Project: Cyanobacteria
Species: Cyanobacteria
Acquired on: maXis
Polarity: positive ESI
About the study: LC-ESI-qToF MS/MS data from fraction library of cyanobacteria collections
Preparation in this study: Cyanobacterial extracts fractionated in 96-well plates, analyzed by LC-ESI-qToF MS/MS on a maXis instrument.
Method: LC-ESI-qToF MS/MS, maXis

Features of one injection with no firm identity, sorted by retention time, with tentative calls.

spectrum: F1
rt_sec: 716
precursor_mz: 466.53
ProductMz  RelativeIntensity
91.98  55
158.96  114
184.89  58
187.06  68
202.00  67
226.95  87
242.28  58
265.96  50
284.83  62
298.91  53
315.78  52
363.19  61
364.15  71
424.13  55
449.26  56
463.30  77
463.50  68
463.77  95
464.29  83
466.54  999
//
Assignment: Best ion formula, uncertain: C32H68N+. This scan alone may not settle the call.

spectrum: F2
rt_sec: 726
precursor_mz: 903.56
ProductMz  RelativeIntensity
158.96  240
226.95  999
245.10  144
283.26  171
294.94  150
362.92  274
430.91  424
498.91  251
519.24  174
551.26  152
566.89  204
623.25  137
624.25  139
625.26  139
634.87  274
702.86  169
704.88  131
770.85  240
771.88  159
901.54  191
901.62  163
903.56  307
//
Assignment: Best ion formula, uncertain: C55H75N4O7+. This scan alone may not settle the call.

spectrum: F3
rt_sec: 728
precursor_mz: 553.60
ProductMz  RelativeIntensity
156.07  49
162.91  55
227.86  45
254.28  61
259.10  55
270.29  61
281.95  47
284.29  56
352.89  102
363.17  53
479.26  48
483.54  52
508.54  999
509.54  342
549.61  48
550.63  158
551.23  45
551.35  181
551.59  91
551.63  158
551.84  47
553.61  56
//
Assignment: Best ion formula, uncertain: C36H77N2O+. This ion alone may not settle the call.

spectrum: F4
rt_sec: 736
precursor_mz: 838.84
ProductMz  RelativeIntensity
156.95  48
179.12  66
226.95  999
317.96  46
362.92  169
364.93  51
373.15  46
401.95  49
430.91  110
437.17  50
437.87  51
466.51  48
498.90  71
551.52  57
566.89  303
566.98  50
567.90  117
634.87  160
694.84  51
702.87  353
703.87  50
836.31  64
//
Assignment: Likely salt cluster ion: C12H8O20F6Na11+.

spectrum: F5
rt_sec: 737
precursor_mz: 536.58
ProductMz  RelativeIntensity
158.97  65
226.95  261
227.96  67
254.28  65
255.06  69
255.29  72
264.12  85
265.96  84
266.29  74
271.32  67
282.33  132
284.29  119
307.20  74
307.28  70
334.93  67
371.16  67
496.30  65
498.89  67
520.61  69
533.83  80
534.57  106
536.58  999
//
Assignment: Best ion formula, uncertain: C36H74NO+. This scan alone may not settle the call.
